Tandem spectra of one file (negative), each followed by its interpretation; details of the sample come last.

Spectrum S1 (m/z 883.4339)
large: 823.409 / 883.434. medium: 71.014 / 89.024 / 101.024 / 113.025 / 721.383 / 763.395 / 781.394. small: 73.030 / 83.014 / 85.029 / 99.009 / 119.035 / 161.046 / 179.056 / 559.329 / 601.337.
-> Composition C44H67O18-; not identified further. Energy setting: 27.5.

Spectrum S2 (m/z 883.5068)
large: 823.485 [C44H71O14- loss of C2H4O2] / 883.508 [C46H75O16- precursor]. medium: 71.014 [C3H3O2-] / 85.029 [C4H5O2-] / 89.025 [C3H5O3-] / 101.025 [C4H5O3-] / 113.024 [C5H5O3-] / 763.468 / 781.472 / 839.480 [C44H71O15- loss of C2H4O]. small: 73.029 [C3H5O2-] / 103.998 / 119.035 / 161.045 [C6H9O5-] / 226.062 / 254.822 / 426.145 / 505.825.
-> Tentative composition C46H75O16-. Estimated probability 0.76. Energy setting: 27.5.

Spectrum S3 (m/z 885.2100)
large: 271.062 [C15H11O5-] / 298.048 [C16H10O6-•] / 299.056 [C16H11O6-] / 503.120 [C24H23O12-] / 637.157 [C32H29O14-]. medium: 160.016 / 165.019 [C8H5O4-] / 175.040 [C10H7O3-] / 283.025 / 284.033 [C15H8O6-•]. small: 93.034 / 134.037 / 193.050 / 240.044 / 255.030 / 255.066 / 337.093 [C16H17O8-] / 841.224.
-> Likely formula C41H42O22 ([M-H]-, ion C41H41O22-). Estimated probability 0.76. Energy setting: 27.5.

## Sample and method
Organism listed for the study: Astragalus membranaceus
MS platform: Q Exactive
Title: Reference metabolome of Astragalus membranaceus, several tissues, redundant spectra removed
